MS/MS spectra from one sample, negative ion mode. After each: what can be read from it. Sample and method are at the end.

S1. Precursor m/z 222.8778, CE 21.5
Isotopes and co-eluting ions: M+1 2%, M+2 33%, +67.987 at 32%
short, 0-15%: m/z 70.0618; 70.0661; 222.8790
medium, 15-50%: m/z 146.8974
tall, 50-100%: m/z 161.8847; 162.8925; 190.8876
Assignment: Likely inorganic or metal-containing ion. Elutes at 27.5 min.

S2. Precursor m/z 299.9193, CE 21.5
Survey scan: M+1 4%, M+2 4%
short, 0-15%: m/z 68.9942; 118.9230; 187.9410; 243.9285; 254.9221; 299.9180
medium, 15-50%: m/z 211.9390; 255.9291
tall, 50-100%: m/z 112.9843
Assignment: Likely inorganic or metal-containing ion. Elutes at 27.8 min.

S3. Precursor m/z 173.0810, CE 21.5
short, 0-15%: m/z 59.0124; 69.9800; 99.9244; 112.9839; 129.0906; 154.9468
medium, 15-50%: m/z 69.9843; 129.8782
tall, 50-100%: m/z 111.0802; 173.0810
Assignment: Not annotated. The spectrum may be mixed. Elutes at 27.7 min.

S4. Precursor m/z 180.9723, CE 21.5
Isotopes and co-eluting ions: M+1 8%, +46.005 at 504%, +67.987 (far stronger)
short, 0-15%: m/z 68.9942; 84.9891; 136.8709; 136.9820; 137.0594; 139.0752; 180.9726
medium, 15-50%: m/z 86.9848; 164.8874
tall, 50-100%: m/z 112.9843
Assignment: Likely inorganic or metal-containing ion. Elutes at 27.8 min.

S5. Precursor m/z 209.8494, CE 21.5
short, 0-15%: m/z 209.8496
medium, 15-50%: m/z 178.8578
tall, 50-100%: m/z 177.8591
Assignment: Likely inorganic or metal-containing ion. Elutes at 27.8 min.

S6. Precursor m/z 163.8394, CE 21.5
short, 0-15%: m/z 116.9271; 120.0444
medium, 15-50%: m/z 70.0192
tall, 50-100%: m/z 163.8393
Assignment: Likely inorganic or metal-containing ion. A better scan would help confirm this. Elutes at 27.7 min.

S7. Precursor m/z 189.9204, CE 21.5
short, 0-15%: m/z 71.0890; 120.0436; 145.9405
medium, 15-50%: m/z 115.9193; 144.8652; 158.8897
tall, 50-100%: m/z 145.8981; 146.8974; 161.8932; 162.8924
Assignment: Likely inorganic or metal-containing ion. The spectrum may be mixed. Elutes at 27.8 min.

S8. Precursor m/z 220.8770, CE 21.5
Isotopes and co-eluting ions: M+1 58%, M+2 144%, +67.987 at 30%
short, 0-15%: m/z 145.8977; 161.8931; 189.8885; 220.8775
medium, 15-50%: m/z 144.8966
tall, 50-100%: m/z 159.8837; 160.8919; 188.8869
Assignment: Likely inorganic or metal-containing ion. Elutes at 27.6 min.

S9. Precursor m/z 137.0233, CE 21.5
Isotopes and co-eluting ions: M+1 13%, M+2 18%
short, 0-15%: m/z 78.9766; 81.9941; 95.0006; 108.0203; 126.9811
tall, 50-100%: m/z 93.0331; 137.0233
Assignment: Neutral losses: CO2 to 93.0331. Elutes at 27.8 min.

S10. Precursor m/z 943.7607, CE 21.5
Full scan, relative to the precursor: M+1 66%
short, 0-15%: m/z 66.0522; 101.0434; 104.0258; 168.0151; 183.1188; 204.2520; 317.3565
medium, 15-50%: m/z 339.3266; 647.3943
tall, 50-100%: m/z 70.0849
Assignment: Tentative composition C58H103O9-. A better scan would help confirm this. Much of the strong signal is not assigned to this ion. Elutes at 27.6 min.

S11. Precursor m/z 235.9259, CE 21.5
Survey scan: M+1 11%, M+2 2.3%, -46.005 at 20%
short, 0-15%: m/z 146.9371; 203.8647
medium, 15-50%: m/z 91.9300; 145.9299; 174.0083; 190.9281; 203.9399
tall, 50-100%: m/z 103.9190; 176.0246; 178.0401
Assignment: Likely inorganic or metal-containing ion. Elutes at 27.5 min.

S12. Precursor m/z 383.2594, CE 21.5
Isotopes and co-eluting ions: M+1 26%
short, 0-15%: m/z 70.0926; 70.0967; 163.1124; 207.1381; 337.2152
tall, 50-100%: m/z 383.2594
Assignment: Tentative composition C25H35O3-. A better scan would help confirm this. Elutes at 27.5 min.

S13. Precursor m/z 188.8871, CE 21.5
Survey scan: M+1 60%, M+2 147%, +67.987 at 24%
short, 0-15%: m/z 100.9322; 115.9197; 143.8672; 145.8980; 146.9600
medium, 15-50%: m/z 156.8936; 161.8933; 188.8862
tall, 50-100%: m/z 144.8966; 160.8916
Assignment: Likely inorganic or metal-containing ion. Elutes at 27.5 min.

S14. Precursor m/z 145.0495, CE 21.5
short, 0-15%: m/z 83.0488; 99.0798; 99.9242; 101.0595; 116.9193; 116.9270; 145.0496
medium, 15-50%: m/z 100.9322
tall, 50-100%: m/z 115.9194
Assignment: Likely inorganic or metal-containing ion. The spectrum may be mixed. Elutes at 27.4 min.

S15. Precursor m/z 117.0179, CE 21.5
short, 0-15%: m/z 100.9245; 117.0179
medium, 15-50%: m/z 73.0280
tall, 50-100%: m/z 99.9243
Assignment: Likely inorganic or metal-containing ion. The spectrum may be mixed. Elutes at 27.8 min.

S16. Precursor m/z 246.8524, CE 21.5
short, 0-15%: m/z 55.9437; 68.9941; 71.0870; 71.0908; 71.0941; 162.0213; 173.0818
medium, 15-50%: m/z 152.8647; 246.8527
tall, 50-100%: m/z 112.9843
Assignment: Likely inorganic or metal-containing ion. Elutes at 27.7 min.

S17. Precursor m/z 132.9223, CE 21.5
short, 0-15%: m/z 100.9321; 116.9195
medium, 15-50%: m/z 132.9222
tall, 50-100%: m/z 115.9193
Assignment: Likely inorganic or metal-containing ion. A better scan would help confirm this. Elutes at 27.5 min.

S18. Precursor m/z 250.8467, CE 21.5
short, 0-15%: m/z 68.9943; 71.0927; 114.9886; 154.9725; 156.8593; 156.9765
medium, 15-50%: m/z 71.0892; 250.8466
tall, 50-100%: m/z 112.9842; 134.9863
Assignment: Likely inorganic or metal-containing ion. The spectrum may be mixed. Elutes at 27.6 min.

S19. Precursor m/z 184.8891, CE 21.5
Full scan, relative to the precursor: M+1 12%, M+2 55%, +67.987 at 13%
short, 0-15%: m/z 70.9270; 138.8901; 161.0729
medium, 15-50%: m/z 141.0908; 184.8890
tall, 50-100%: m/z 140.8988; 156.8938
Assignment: Neutral losses: CO to 156.8938, CO2 to 140.8988. Elutes at 27.6 min.

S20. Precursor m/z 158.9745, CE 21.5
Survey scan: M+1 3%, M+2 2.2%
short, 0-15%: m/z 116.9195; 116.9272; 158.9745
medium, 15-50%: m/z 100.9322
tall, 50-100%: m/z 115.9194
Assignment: Likely inorganic or metal-containing ion. Elutes at 27.4 min.

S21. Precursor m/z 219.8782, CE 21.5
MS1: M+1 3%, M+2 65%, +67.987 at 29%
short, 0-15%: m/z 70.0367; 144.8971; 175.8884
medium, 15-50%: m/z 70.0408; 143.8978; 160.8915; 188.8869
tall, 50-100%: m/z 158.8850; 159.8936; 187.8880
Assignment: Likely inorganic or metal-containing ion. Elutes at 27.6 min.

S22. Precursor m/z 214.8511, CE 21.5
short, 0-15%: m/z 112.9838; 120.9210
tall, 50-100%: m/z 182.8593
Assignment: Likely inorganic or metal-containing ion. A better scan would help confirm this. The spectrum may be mixed. Elutes at 27.4 min.

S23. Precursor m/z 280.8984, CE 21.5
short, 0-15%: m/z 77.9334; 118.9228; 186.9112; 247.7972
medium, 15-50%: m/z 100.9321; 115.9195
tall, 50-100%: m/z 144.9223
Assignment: Likely inorganic or metal-containing ion. Elutes at 27.5 min.

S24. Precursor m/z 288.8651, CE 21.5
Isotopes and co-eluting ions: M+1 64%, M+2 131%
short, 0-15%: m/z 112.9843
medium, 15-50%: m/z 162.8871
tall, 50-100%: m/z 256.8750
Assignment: Likely inorganic or metal-containing ion. A better scan would help confirm this. Elutes at 27.8 min.

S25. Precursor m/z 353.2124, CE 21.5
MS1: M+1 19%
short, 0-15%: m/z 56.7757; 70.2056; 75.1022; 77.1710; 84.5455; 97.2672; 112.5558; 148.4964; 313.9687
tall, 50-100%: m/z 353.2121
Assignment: Tentative composition C23H29O3-. A better scan would help confirm this. Elutes at 27.6 min.

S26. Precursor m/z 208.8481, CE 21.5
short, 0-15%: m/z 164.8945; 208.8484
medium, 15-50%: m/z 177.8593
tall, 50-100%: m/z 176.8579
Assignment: Likely inorganic or metal-containing ion. Elutes at 27.4 min.

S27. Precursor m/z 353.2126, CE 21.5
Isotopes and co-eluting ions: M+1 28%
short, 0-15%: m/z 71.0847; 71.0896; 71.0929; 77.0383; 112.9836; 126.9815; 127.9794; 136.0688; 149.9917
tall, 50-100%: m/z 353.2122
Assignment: Tentative composition C23H29O3-. A better scan would help confirm this. Elutes at 27.8 min.

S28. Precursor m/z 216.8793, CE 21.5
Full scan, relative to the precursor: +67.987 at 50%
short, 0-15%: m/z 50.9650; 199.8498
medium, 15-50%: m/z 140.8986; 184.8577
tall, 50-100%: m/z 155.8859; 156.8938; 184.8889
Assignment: Likely inorganic or metal-containing ion. Elutes at 27.8 min.

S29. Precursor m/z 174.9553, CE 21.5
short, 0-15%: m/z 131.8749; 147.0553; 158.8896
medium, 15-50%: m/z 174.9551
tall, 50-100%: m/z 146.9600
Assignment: Likely inorganic or metal-containing ion. Elutes at 27.8 min.

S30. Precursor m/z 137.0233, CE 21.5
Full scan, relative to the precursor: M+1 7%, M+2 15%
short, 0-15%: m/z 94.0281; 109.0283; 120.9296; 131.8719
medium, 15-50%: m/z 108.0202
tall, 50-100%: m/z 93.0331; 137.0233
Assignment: Neutral losses: CO2 to 93.0331. Elutes at 27.4 min.

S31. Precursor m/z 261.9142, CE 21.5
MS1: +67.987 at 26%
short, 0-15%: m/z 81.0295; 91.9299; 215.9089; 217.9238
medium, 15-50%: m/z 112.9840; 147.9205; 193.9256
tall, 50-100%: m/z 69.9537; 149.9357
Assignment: Likely inorganic or metal-containing ion. Elutes at 27.6 min.

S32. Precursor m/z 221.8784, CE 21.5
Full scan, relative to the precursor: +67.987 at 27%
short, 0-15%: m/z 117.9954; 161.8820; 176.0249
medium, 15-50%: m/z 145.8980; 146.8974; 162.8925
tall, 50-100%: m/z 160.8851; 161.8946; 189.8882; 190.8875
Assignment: Likely inorganic or metal-containing ion. Elutes at 27.6 min.

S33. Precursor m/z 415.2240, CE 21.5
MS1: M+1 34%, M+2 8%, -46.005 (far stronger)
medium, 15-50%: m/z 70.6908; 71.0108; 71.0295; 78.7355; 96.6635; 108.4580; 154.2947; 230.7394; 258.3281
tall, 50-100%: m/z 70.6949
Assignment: Tentative composition C23H31N2O5-. Another ion of the same compound would help confirm this. Much of the strong signal is not assigned to this ion. Elutes at 27.8 min.

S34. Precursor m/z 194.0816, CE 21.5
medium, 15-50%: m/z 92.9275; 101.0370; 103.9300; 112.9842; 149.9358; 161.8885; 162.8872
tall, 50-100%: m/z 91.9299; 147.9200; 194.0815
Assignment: Likely inorganic or metal-containing ion. The spectrum may be mixed. Elutes at 27.6 min.

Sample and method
Species: Solanum lycopersicum
MS platform: Thermo Q Exactive Plus Orbitrap
This injection: treatment: hypoxia (48 h waterlogging); material: roots; method: C30 reversed phase, negative mode; strain: Moneymaker; extract: isopropanol/chloroform/methanol lipid extraction; chromatography: Reversed phase; Thermo Accucore C30 (150 x 2.1mm,2.6um)
Title: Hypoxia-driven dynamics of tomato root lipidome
